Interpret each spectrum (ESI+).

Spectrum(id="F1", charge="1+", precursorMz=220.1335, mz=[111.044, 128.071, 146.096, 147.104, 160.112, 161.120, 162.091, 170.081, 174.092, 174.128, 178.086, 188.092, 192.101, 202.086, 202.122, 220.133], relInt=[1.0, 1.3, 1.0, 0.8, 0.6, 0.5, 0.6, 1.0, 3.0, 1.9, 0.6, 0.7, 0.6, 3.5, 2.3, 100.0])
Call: Low-mass fragments fit 174.128 C12H16N+, 160.112 C11H14N+, 146.096 C10H12N+, 128.071 C6H10NO2+, 111.044 C6H7O2+. Elutes at 2.0 min.

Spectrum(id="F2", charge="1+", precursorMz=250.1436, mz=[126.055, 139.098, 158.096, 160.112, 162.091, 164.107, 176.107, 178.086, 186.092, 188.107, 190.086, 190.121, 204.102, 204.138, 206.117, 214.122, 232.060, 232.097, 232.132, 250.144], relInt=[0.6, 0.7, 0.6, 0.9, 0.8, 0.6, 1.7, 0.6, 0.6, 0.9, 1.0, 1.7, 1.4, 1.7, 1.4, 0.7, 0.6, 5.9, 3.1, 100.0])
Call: Low-mass fragments fit 164.107 C10H14NO+, 160.112 C11H14N+, 158.096 C11H12N+, 126.055 C6H8NO2+. Elutes at 2.1 min.

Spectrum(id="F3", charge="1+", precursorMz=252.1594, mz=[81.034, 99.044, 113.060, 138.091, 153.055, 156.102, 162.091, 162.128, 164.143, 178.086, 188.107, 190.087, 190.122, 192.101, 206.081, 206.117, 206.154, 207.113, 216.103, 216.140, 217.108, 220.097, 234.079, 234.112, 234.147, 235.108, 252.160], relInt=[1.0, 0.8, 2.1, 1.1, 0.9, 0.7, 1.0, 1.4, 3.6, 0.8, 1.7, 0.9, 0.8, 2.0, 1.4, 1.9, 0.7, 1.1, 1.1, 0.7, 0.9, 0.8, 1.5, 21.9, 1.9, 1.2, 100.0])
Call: Low-mass fragments fit 164.143 C11H18N+, 138.091 C8H12NO+, 113.060 C6H9O2+. Elutes at 2.0 min.

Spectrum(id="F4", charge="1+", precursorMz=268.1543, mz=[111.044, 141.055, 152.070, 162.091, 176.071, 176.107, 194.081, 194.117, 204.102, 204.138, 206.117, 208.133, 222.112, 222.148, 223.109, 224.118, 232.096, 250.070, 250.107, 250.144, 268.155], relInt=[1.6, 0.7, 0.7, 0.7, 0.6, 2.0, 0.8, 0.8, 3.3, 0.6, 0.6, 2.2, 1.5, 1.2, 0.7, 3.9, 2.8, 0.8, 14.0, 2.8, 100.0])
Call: Low-mass fragments fit 111.044 C6H7O2+. Elutes at 1.9 min.

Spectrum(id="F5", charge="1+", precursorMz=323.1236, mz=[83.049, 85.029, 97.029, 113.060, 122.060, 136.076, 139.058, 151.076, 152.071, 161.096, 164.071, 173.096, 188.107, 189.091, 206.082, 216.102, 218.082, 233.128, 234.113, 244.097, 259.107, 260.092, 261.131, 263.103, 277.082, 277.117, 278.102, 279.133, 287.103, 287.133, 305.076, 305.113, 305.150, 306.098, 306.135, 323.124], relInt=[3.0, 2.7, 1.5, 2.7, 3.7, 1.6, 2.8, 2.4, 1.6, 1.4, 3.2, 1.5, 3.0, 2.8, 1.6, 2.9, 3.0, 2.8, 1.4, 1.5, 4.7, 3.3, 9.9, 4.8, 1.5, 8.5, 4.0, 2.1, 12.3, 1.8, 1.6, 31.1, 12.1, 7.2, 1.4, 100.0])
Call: Low-mass fragments fit 152.071 C8H10NO2+, 151.076 C9H11O2+, 122.060 C7H8NO+, 113.060 C6H9O2+, 85.029 C4H5O2+, 83.049 C5H7O+. Elutes at 1.9 min.

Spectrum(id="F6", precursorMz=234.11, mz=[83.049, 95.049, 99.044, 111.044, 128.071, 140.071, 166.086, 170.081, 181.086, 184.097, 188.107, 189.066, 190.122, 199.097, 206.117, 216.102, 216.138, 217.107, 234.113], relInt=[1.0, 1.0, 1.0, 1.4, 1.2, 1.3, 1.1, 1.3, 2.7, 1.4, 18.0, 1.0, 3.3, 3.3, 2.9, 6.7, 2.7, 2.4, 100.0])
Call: Low-mass fragments fit 170.081 C8H12NO3+, 140.071 C7H10NO2+, 128.071 C6H10NO2+, 111.044 C6H7O2+, 99.044 C5H7O2+, 95.049 C6H7O+, 83.049 C5H7O+. Elutes at 2.1 min.

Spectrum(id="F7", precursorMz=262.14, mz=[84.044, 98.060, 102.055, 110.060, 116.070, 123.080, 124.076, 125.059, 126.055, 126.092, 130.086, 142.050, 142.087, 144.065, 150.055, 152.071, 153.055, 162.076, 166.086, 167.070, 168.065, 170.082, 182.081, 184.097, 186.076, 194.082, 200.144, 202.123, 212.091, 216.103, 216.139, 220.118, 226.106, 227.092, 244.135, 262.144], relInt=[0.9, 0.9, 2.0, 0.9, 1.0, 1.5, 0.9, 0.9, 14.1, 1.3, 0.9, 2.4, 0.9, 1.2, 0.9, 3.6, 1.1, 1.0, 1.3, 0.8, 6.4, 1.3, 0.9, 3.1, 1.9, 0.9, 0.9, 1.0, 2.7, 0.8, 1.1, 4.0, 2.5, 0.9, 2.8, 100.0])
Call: Low-mass fragments fit 170.082 C8H12NO3+, 168.065 C8H10NO3+, 162.076 C6H12NO4+, 153.055 C8H9O3+, 152.071 C8H10NO2+, 144.065 C6H10NO3+, 142.087 C7H12NO2+, 142.050 C6H8NO3+, 130.086 C6H12NO2+, 126.092 C7H12NO+, 126.055 C6H8NO2+, 125.059 C7H9O2+, 124.076 C7H10NO+, 123.080 C8H11O+, 116.070 C5H10NO2+, 110.060 C6H8NO+, 102.055 C4H8NO2+, 98.060 C5H8NO+, 84.044 C4H6NO+. Elutes at 2.1 min.

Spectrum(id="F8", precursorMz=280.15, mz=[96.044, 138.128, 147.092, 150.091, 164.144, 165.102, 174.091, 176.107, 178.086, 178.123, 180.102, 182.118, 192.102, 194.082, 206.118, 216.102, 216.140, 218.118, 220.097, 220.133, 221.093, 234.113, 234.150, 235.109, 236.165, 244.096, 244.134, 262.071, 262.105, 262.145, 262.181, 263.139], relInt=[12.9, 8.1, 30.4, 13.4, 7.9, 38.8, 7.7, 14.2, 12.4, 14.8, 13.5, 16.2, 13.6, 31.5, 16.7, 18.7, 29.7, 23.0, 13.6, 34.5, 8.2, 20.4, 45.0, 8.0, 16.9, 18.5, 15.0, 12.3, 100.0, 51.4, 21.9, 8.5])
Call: Low-mass fragments fit 165.102 C9H13N2O+, 138.128 C9H16N+, 96.044 C5H6NO+. Elutes at 2.0 min.

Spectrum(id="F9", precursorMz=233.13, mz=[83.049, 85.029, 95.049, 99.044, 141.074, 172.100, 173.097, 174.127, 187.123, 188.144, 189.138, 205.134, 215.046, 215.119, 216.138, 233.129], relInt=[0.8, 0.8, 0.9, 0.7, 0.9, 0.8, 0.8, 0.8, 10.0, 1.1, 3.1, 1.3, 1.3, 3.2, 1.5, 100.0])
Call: Low-mass fragments fit 174.127 C12H16N+, 99.044 C5H7O2+, 95.049 C6H7O+, 85.029 C4H5O2+, 83.049 C5H7O+. Elutes at 2.0 min.

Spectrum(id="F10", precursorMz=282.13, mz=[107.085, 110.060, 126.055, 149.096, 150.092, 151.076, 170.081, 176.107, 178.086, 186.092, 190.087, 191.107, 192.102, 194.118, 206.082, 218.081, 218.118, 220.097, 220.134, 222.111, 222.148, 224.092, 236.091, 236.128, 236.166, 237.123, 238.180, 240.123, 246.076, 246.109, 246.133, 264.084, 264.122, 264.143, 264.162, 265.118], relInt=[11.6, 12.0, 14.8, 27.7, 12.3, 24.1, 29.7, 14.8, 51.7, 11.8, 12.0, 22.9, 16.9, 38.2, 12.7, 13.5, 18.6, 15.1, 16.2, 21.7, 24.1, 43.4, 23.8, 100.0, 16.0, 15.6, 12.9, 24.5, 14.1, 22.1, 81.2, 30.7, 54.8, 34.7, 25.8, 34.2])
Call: Low-mass fragments fit 170.081 C8H12NO3+, 126.055 C6H8NO2+, 110.060 C6H8NO+, 107.085 C8H11+. Elutes at 2.0 min.

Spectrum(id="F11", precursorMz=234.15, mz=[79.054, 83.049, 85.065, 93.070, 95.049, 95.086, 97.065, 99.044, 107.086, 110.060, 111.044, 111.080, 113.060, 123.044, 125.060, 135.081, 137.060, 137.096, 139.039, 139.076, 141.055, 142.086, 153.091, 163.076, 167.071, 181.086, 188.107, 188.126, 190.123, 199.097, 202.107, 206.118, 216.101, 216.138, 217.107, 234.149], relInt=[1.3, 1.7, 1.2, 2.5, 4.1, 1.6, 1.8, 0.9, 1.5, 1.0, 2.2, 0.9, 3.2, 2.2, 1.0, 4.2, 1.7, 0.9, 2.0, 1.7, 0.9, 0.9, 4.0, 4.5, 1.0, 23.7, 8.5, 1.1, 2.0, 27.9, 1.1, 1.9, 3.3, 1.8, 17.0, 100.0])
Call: Low-mass fragments fit 153.091 C9H13O2+, 139.076 C8H11O2+, 137.060 C8H9O2+, 135.081 C9H11O+, 123.044 C7H7O2+, 113.060 C6H9O2+, 111.044 C6H7O2+, 107.086 C8H11+, 97.065 C6H9O+, 95.086 C7H11+, 95.049 C6H7O+, 93.070 C7H9+, 83.049 C5H7O+. Elutes at 2.0 min.

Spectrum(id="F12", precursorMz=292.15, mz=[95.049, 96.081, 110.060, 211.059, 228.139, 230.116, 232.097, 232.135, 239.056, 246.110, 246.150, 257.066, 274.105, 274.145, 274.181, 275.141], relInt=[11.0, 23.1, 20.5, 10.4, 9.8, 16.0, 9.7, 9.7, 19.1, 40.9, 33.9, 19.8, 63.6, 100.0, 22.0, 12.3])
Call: Low-mass fragments fit 110.060 C6H8NO+, 96.081 C6H10N+, 95.049 C6H7O+. Elutes at 2.0 min.

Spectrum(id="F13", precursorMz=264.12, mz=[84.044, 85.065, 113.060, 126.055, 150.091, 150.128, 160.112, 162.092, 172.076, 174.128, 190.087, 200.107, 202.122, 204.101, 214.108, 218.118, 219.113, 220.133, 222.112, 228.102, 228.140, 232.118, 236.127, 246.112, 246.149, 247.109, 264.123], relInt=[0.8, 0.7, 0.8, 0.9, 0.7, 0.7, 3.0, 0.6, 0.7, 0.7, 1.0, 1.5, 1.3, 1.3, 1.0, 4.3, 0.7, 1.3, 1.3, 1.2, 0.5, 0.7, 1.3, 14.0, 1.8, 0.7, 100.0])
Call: Low-mass fragments fit 150.091 C9H12NO+, 126.055 C6H8NO2+, 113.060 C6H9O2+, 85.065 C5H9O+, 84.044 C4H6NO+. Elutes at 1.9 min.

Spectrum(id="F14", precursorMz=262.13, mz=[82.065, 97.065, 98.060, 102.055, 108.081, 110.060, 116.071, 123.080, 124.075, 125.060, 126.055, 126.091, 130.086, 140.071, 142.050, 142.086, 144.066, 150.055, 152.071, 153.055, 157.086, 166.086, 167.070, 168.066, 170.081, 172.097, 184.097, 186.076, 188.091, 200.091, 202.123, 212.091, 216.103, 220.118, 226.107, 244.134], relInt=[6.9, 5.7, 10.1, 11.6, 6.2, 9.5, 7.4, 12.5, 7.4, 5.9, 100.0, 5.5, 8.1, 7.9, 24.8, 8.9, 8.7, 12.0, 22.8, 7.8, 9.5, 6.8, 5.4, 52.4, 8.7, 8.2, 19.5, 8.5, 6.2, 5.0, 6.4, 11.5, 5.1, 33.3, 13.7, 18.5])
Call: Low-mass fragments fit 172.097 C8H14NO3+, 170.081 C8H12NO3+, 157.086 C8H13O3+, 144.066 C6H10NO3+, 142.086 C7H12NO2+, 142.050 C6H8NO3+, 140.071 C7H10NO2+, 130.086 C6H12NO2+, 126.091 C7H12NO+, 126.055 C6H8NO2+, 125.060 C7H9O2+, 124.075 C7H10NO+, 123.080 C8H11O+, 116.071 C5H10NO2+, 110.060 C6H8NO+, 108.081 C7H10N+, 102.055 C4H8NO2+, 98.060 C5H8NO+, 97.065 C6H9O+, 82.065 C5H8N+. Elutes at 2.1 min.

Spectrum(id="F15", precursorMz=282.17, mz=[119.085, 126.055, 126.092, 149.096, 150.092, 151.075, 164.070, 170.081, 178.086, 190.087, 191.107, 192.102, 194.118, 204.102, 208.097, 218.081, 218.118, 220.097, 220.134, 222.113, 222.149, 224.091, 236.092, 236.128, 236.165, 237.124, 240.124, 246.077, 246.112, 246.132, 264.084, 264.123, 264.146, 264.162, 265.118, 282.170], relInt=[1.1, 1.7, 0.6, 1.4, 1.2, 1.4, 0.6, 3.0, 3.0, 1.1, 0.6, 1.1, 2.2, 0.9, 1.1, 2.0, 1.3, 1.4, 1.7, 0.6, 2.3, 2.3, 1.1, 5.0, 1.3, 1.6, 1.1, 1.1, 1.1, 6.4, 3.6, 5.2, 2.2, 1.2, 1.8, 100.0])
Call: Low-mass fragments fit 170.081 C8H12NO3+, 151.075 C9H11O2+, 150.092 C9H12NO+, 149.096 C10H13O+, 126.092 C7H12NO+, 126.055 C6H8NO2+, 119.085 C9H11+. Elutes at 1.9 min.

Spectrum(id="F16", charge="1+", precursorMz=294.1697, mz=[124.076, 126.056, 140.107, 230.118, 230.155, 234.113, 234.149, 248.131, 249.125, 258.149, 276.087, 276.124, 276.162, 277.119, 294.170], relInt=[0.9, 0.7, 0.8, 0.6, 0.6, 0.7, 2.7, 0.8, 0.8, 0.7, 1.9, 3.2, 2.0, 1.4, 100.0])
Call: Low-mass fragments fit 140.107 C8H14NO+, 124.076 C7H10NO+. Elutes at 1.9 min.

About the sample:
Source given for the study: environmental samples
Instrument: Q Exactive
Preparation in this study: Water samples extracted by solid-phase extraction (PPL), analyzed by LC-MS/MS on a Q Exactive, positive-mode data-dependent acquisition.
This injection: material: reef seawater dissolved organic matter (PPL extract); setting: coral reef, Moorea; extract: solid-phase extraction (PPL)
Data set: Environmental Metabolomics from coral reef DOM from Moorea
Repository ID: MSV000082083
